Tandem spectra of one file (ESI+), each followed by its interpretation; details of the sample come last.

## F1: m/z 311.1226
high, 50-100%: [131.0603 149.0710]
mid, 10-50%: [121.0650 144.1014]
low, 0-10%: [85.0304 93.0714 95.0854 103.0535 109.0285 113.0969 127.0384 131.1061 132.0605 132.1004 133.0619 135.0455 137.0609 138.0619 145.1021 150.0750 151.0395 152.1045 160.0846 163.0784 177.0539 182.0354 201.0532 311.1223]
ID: Ion formula probably C14H19N2O6+. (p = 0.57). Eluted at 28 s.
Peak assignments: 311.1223 = C14H19N2O6+ precursor; 149.0710 = C8H9N2O+ (C6H10O5 lost); 144.1014 = C7H14NO2+ (C7H5NO4 lost); 131.0603 = C8H7N2+ (C6H12O6 lost); 121.0650 = C8H9O+ (C6H10N2O5 lost); 113.0969 = C7H13O+ (C7H6N2O5 lost); 109.0285 = C6H5O2+

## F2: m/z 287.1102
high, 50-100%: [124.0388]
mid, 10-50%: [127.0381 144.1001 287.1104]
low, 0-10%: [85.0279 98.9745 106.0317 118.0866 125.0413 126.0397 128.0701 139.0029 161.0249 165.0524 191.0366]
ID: Fragments with one fitting formula: 118.0866 C5H12NO2+. Eluted at 28 s.

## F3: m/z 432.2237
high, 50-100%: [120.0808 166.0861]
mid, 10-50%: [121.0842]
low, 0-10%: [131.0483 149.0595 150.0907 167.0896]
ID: Fragments with one fitting formula: 120.0808 C8H10N+. Often a marker: 120.0808 (phenylalanine immonium); isomers are possible. Eluted at 33 s.

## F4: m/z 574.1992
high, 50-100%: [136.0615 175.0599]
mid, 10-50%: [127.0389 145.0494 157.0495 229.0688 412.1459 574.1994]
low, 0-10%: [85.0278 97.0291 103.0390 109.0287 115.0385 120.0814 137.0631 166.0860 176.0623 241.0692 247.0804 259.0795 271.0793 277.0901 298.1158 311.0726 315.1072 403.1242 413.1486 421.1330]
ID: Mass differences fit C6H10O5 to 412.1459. Fragments with one fitting formula: 157.0495 C7H9O4+, 136.0615 C5H6N5+, 127.0389 C6H7O3+, 120.0814 C8H10N+, 103.0390 C4H7O3+, 85.0278 C4H5O2+. Often a marker: 136.0615 (protonated adenine); isomers are possible. Eluted at 34 s.

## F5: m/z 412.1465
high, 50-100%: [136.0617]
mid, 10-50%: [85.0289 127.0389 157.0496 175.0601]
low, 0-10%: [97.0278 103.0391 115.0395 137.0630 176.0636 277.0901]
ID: Ion formula probably C16H22N5O8+. (p = 0.59). Eluted at 42 s.
Peak assignments: 175.0601 = C7H11O5+; 157.0496 = C7H9O4+; 136.0617 = C5H6N5+; 127.0389 = C6H7O3+; 103.0391 = C4H7O3+; 85.0289 = C4H5O2+

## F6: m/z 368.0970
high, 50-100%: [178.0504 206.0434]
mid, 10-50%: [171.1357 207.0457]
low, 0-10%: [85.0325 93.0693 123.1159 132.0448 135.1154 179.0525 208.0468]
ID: Mass differences fit C6H10O5 to 206.0434. Fragments with one fitting formula: 93.0693 C7H9+. Eluted at 43 s.

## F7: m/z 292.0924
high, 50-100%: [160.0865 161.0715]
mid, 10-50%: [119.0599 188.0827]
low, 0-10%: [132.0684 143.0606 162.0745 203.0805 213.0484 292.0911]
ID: Formula candidates: C13H14N3O5+ (89% of fragment height). Top candidate: [M+H]+ of C13H13N3O5. If C13H14N3O5+: fragment formulas: 203.0805 C11H11N2O2+, 188.0827 C10H10N3O+, 161.0715 C9H9N2O+, 160.0865 C9H10N3+, 143.0606 C9H7N2+, 119.0599 C7H7N2+. Eluted at 47 s.

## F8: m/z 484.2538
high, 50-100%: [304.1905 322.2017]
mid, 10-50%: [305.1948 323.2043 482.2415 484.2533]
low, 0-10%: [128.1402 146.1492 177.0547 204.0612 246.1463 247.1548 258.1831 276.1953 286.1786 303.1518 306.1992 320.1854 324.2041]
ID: Ion C24H38NO9+, likely [M+H]+ of C24H37NO9; structure open. (p = 0.90). Eluted at 48 s.
Peak assignments: 484.2533 = C24H38NO9+ precursor; 322.2017 = C18H28NO4+ (C6H10O5 lost); 320.1854 = C18H26NO4+ (C6H12O5 lost); 304.1905 = C18H26NO3+ (C6H12O6 lost)

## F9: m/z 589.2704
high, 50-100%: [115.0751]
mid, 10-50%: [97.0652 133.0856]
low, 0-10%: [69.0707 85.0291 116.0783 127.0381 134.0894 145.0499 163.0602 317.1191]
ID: Fragments with one fitting formula: 115.0751 C6H11O2+, 97.0652 C6H9O+. Eluted at 79 s.

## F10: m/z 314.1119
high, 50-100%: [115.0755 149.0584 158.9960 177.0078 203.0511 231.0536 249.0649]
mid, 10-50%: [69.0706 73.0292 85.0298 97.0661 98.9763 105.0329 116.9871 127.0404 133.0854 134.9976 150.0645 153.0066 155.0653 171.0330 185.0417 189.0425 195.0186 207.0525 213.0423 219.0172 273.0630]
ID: Fragments with one fitting formula: 115.0755 C6H11O2+, 69.0706 C5H9+. Eluted at 79 s.

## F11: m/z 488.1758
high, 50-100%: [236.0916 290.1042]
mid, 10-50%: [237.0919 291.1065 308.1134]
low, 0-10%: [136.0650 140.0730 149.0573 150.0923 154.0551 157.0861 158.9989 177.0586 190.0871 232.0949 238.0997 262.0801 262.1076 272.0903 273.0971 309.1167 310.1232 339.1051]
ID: Ion C21H30NO12+, likely [M+H]+ of C21H29NO12; structure open. (p = 0.85). Eluted at 87 s.
Peak assignments: 308.1134 = C15H18NO6+ (C6H12O6 lost); 237.0919 = C16H13O2+; 236.0916 = C12H14NO4+; 190.0871 = C11H12NO2+

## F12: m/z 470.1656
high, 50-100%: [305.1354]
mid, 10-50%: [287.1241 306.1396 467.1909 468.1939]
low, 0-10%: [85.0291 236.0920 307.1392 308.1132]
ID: Composition C21H28NO11+; not identified further. A better scan would help confirm this. Eluted at 91 s.

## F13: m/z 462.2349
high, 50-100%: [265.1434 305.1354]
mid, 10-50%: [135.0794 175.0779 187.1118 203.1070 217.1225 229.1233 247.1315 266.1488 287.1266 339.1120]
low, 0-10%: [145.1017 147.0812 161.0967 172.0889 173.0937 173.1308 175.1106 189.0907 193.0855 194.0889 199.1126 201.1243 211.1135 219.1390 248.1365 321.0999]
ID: Ion formula probably C21H36NO10+. Another ion of the same compound would help confirm this. Eluted at 97 s.

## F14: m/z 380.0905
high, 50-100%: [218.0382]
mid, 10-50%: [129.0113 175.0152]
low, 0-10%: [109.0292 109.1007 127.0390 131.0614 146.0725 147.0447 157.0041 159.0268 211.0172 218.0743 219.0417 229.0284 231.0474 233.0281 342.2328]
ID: Mass differences fit C6H10O5 to 218.0382. Fragments with one fitting formula: 127.0390 C6H7O3+. Eluted at 100 s.

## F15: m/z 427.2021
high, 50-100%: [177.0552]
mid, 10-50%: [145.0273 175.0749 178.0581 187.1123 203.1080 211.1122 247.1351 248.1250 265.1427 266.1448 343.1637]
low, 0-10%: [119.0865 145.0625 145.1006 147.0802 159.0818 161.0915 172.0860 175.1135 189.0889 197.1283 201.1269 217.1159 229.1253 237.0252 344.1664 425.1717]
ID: Fragments with one fitting formula: 161.0915 C6H13N2O3+, 145.1006 C11H13+. Eluted at 115 s.

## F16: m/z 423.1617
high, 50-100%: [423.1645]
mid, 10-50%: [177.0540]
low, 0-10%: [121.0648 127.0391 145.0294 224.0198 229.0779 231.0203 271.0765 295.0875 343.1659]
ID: Ion C19H28NaO9+, likely [M+Na]+ of C19H28O9; structure open. Another ion of the same compound would help confirm this. (p = 0.73). Eluted at 126 s.
Peak assignments: 423.1645 = C19H28NaO9+ precursor; 177.0540 = C10H9O3+; 127.0391 = C6H7O3+; 121.0648 = C8H9O+

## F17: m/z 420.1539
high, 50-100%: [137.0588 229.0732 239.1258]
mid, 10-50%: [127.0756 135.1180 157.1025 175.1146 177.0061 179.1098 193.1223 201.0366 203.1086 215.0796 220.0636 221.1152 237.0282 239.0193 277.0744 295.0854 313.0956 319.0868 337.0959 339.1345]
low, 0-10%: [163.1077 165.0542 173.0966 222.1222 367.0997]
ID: Fragments with one fitting formula: 163.1077 C6H15N2O3+, 127.0756 C7H11O2+. Eluted at 131 s.

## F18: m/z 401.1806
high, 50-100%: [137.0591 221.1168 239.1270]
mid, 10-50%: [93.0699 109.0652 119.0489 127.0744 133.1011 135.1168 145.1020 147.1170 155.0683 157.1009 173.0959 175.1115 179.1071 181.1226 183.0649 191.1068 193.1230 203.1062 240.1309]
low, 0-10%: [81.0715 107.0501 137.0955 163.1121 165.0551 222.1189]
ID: Ion C19H29O9+, likely [M+H]+ of C19H28O9; structure open. (p = 0.78). Eluted at 133 s.
Peak assignments: 239.1270 = C13H19O4+ (C6H10O5 lost); 221.1168 = C13H17O3+ (C6H12O6 lost); 203.1062 = C13H15O2+ (C6H14O7 lost); 193.1230 = C12H17O2+; 191.1068 = C12H15O2+; 183.0649 = C9H11O4+; 181.1226 = C11H17O2+; 179.1071 = C11H15O2+; 175.1115 = C12H15O+; 173.0959 = C12H13O+; 165.0551 = C9H9O3+; 163.1121 = C11H15O+; 157.1009 = C12H13+; 147.1170 = C11H15+; 145.1020 = C11H13+; 137.0955 = C9H13O+; 137.0591 = C8H9O2+; 135.1168 = C10H15+; 133.1011 = C10H13+; 127.0744 = C7H11O2+; 119.0489 = C8H7O+; 109.0652 = C7H9O+; 93.0699 = C7H9+

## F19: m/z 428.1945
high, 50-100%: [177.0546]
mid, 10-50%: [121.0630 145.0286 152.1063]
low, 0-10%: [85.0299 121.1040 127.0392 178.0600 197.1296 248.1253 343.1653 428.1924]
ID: Formula candidates: C24H27N3NaO3+ (88% of fragment height). Fragments with one fitting formula: 127.0392 C6H7O3+. Eluted at 138 s.

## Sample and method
Source given for the study: food metagenome
MS platform: maXis
Preparation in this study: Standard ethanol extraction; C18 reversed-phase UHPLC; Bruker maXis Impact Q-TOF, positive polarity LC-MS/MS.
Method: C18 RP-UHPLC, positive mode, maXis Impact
Extract: ethanol
Material: orange
Project: GFOP - Food - Plate12 fruit vegetable
